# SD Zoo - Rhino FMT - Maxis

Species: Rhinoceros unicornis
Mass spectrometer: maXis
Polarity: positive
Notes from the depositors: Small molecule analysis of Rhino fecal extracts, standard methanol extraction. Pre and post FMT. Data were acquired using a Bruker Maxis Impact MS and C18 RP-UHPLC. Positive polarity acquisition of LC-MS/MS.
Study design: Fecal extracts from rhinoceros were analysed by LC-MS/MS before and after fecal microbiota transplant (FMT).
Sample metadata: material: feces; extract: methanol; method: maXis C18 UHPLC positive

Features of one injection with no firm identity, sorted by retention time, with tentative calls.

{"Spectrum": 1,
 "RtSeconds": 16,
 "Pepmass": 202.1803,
 "ms2": [[81.0707,5,"C6H9+"],[82.0658,2],[84.0815,18,"C5H10N+"],[85.0652,17,"C5H9O+"],[98.0964,2],[100.0757,4],[102.0918,100,"C5H12NO+"],[103.0951,4],[120.9530,3],[123.1174,5,"C9H15+ loss of C2H9NO2"],[126.0920,3],[138.9636,5],[142.0867,20],[156.9756,6],[161.9810,2],[174.9866,6],[186.1141,7],[202.1803,29,"C11H24NO2+ (precursor)"]]}
Annotation: Tentatively 4-Hydroxy-1-(2-hydroxyethyl)-2,2,6,6-tetramethylpiperidine, CC1(C)CC(O)CC(C)(C)N1CCO (C11H23NO2, [M+H]+).
Structure candidates for C11H23NO2 [M+H]+, most likely first: 4-Hydroxy-1-(2-hydroxyethyl)-2,2,6,6-tetramethylpiperidine, CC1(C)CC(O)CC(C)(C)N1CCO (0.51) | 1-(2-hydroxyethyl)-2,2,5,5-tetramethylpiperidin-4-ol, CC1(C)CN(CCO)C(C)(C)CC1O (0.03) | other (0.46)

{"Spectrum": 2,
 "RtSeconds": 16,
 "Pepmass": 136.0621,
 "ms2": [[82.0421,4],[92.0248,23,"C4H2N3+ loss of CH4N2"],[94.0412,8],[102.9265,5],[109.0503,3],[110.0354,33],[118.9211,25],[119.0355,100,"C5H3N4+ loss of NH3"],[120.0150,2],[120.0373,9],[136.0622,43,"C5H6N5+ (precursor)"]]}
Annotation: Ion formula probably C5H6N5+. This spectrum alone may not be enough to confirm it.

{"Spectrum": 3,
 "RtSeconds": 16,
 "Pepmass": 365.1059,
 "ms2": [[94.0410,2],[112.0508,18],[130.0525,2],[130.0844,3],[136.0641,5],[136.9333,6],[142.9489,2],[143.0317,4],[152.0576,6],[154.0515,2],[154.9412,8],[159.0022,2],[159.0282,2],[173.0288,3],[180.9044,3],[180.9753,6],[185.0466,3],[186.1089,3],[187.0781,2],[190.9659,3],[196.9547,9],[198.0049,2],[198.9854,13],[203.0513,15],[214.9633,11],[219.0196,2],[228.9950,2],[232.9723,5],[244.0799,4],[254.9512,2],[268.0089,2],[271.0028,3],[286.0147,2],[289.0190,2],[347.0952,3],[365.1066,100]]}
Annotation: Ion formula probably C12H22NaO11+. This scan alone may not settle the call.

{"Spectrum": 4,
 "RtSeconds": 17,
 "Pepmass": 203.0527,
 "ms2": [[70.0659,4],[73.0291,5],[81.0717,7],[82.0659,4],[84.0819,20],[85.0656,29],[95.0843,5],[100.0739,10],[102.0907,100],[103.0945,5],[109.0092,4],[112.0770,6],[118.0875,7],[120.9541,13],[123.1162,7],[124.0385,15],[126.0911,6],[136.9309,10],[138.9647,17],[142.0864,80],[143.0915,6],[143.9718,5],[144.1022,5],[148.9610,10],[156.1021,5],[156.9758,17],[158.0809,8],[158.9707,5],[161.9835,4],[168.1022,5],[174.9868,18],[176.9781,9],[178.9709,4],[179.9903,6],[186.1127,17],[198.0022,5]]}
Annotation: Reads as inorganic or metal-containing ion. This scan alone may not settle the call.

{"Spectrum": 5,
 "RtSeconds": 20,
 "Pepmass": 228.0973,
 "ms2": [[81.0720,4],[84.0451,5,"C4H6NO+"],[84.0802,5,"C5H10N+"],[84.9604,4],[95.0246,13,"C4H3N2O+"],[95.0597,7,"C5H7N2+"],[96.0444,6,"C5H6NO+"],[99.0444,6,"C5H7O2+"],[111.0421,5],[112.0509,100,"C4H6N3O+"],[113.0524,12],[114.9527,4],[116.9739,6],[118.9228,7],[122.0597,4,"C7H8NO+"],[123.0538,4],[124.0384,9],[125.0699,6],[136.9313,11],[137.0459,6],[138.0549,4,"C7H8NO2+ loss of C2H6N2O2"],[149.0732,5],[152.0712,4],[154.9408,8],[155.0815,5,"C7H11N2O2+ loss of C2H3NO2"],[168.0703,4],[171.0777,4,"C7H11N2O3+ loss of C2H3NO"],[172.9528,7],[176.9776,5],[184.0614,7,"C8H10NO4+ loss of CH4N2"],[185.9056,6],[186.9477,4],[190.9623,5],[196.0593,11],[212.1031,4],[226.1443,4]]}
Annotation: Likely formula C9H13N3O4 ([M+H]+, ion C9H14N3O4+). This scan alone may not settle the call.

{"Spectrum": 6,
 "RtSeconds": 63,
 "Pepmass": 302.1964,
 "ms2": [[79.0564,2],[81.0692,9,"C6H9+"],[84.0811,6,"C5H10N+"],[95.0854,5,"C7H11+"],[101.0241,3],[102.0919,100,"C5H12NO+"],[103.0943,8],[123.1176,39,"C9H15+"],[124.1176,3],[128.1055,11],[138.0932,4],[302.1962,27,"C15H28NO5+ (precursor)"]]}
Annotation: Tentatively CC1(C)CC(OC(=O)CCC(=O)O)CC(C)(C)N1CCO (C15H27NO5, [M+H]+).
Structure candidates for C15H27NO5 [M+H]+, most likely first: CC1(C)CC(OC(=O)CCC(=O)O)CC(C)(C)N1CCO (0.65) | CC1(C)CC(O)CC(C)(C)N1CCOC(=O)CCC(=O)O (0.05) | CCON1C(C)(C)CC(OC(=O)CCC(=O)O)CC1(C)C (0.04) | CC(O)N1C(C)(C)CC(OC(=O)CCC(=O)O)CC1(C)C (0.03) | other (0.23)

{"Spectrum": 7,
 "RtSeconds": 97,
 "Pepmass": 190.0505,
 "ms2": [[84.9606,4],[89.0380,10,"C7H5+"],[116.0492,33,"C8H6N+ loss of C2H2O3"],[144.0452,52,"C9H6NO+ loss of CH2O2"],[145.0509,5],[162.0549,100,"C9H8NO2+ loss of CO"],[163.0557,12],[190.0507,4,"C10H8NO3+ (precursor)"]]}
Annotation: Likely Kynurenic acid, O=C(O)c1cc(=O)c2ccccc2[nH]1 (C10H7NO3, [M+H]+). Class: Quinolines and derivatives.
Structure candidates for C10H7NO3 [M+H]+, most likely first: Kynurenic acid, O=C(O)c1cc(=O)c2ccccc2[nH]1 (0.71) | 8-hydroxy-2-quinolinecarboxylic acid, O=C(O)c1ccc2cccc(O)c2n1 (0.05) | other (0.24)

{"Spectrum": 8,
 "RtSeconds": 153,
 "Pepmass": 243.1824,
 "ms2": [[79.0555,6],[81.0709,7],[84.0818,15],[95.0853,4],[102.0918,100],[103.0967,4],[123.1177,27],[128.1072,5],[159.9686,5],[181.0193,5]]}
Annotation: By mass alone: 123.1177 C9H15+, 102.0918 C5H12NO+, 84.0818 C5H10N+, 81.0709 C6H9+. Possible markers: 84.0818 (lysine or pipecolate immonium). Formula candidates: C11H23N4O2+ (score 0.27, explains 74%).

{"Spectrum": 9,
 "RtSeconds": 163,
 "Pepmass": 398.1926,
 "ms2": [[70.0665,6],[124.0784,5],[209.0912,5],[316.1652,13,"C17H22N3O3+ loss of CH6O4"],[317.1465,7],[318.1894,6],[319.1682,7],[325.1728,6],[334.1716,29],[352.1865,100,"C17H26N3O5+ loss of CH2O2"],[353.1851,15],[398.1909,41,"C18H28N3O7+ (precursor)"]]}
Annotation: Ion formula probably C18H28N3O7+.

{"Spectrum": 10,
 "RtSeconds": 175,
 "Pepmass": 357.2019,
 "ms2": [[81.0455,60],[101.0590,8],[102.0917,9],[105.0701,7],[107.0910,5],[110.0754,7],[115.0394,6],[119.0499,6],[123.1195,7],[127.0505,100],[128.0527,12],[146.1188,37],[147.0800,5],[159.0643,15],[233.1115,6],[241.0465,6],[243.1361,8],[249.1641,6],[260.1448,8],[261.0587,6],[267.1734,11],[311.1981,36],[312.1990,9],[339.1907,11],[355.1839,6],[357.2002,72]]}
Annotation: Neutral losses: H2O to 339.1907, CH2O2 to 311.1981. By mass alone: 127.0505 C5H7N2O2+, 115.0394 C5H7O3+, 105.0701 C8H9+, 102.0917 C5H12NO+, 81.0455 C4H5N2+.

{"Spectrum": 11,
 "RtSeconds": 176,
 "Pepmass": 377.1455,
 "ms2": [[131.0016,8],[132.0856,4],[140.1048,3],[145.0747,3],[172.0862,18],[173.0909,5],[200.0824,12,"C11H10N3O+"],[200.1253,4],[216.0788,7],[243.0881,100],[244.0896,15],[245.0922,3],[267.1085,3],[359.1267,5],[377.1459,24,"C17H21N4O6+ (precursor)"]]}
Annotation: Tentatively Riboflavin, Cc1cc2nc3c(=O)[nH]c(=O)nc-3n(CC(O)C(O)C(O)CO)c2cc1C (C17H20N4O6, [M+H]+). Class: Pteridines and derivatives. This scan alone may not settle the call.
Structure candidates for C17H20N4O6 [M+H]+, most likely first: Riboflavin, Cc1cc2nc3c(=O)[nH]c(=O)nc-3n(CC(O)C(O)C(O)CO)c2cc1C (0.52) | Cc1ccc2c(nc3c(=O)[nH]c(=O)nc-3n2CC(O)C(O)C(O)CO)c1C (0.05) | other (0.43)

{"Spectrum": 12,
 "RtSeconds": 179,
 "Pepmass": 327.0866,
 "ms2": [[98.0607,3],[110.0709,3],[111.0851,4],[123.0435,11],[123.1184,3],[126.0946,3],[137.0261,3],[144.0580,4],[145.0640,4],[147.0430,4],[160.0541,3],[179.0858,3],[189.0631,3],[190.0739,4],[195.0795,3],[207.0795,6],[208.0807,3],[208.1010,3],[211.0727,9],[217.0709,3],[219.0800,14,"C16H11O+"],[225.0896,5],[235.0763,19,"C16H11O2+ loss of C2H4O4"],[248.0815,3],[251.0740,3],[253.0874,16,"C16H13O3+ loss of C2H2O3"],[263.0704,100,"C17H11O3+ loss of CH2O2 + H2O"],[264.0749,15],[265.0842,10],[279.0657,3],[280.0724,3],[281.0784,16],[291.0663,4,"C18H11O4+ loss of 2 H2O"],[309.0752,13,"C18H13O5+ loss of H2O"],[309.1816,4]]}
Annotation: Likely formula C18H14O6 ([M+H]+, ion C18H15O6+).

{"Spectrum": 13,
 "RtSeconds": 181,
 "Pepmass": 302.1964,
 "ms2": [[83.0506,18],[84.0823,30],[96.0809,7,"C6H10N+"],[98.0605,6,"C5H8NO+"],[100.0755,57,"C5H10NO+"],[101.0595,29,"C5H9O2+"],[107.0892,9],[110.0704,7],[112.0760,100,"C6H10NO+"],[121.1003,11],[122.1051,7],[123.0808,7,"C8H11O+"],[131.0872,7],[138.1272,16,"C9H16N+"],[139.1114,10,"C9H15O+"],[140.0711,35,"C7H10NO2+"],[149.0982,15],[156.1010,15],[166.1222,33,"C10H16NO+"],[167.1050,6],[168.1019,8,"C9H14NO2+"],[184.1326,70],[185.1354,8],[194.1529,10],[197.0226,6],[198.0904,6],[220.1744,12],[222.1525,11],[224.1036,6],[226.0867,8],[231.0901,6],[238.1774,28],[248.1627,10],[266.1754,60,"C15H24NO3+ loss of 2 H2O"],[267.1785,12],[302.1962,74,"C15H28NO5+ (precursor)"]]}
Annotation: Likely formula C15H27NO5 ([M+H]+, ion C15H28NO5+). This scan alone may not settle the call.

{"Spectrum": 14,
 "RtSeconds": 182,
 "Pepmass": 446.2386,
 "ms2": [[81.0664,5],[84.0808,12,"C5H10N+"],[102.0917,100,"C5H12NO+"],[103.0943,11],[123.1175,36,"C9H15+"],[128.1082,7,"C7H14NO+"],[129.1058,7],[145.0500,14,"C6H9O4+"],[184.1720,5],[273.0779,5],[446.2393,57,"C21H36NO9+ (precursor)"]]}
Annotation: Ion formula probably C21H36NO9+.
Structure candidates for C21H35NO9 [M+H]+, most likely first: CC1(C)CC(OC(=O)CCC(=O)OCCOC(=O)CCC(=O)O)CC(C)(C)N1CCO (in silico) (0.21) | other (0.79)

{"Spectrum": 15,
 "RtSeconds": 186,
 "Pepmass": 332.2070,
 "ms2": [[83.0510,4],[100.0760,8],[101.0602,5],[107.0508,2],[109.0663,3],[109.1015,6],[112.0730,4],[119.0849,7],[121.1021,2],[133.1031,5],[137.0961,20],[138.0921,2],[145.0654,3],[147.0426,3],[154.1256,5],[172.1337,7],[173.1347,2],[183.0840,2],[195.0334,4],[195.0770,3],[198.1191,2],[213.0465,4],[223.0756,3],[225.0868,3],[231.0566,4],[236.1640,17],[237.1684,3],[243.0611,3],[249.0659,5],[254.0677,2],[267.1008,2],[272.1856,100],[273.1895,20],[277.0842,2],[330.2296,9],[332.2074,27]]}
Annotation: Neutral losses: C2H4O2 to 272.1856. Formula candidates: C16H30NO6+ (score 0.62, explains 49%). If C16H30NO6+: fragment formulas: 272.1856 C14H26NO4+, 236.1640 C14H22NO2+, 172.1337 C9H18NO2+, 137.0961 C9H13O+, 119.0849 C9H11+, 109.1015 C8H13+, 101.0602 C5H9O2+, 100.0760 C5H10NO+.
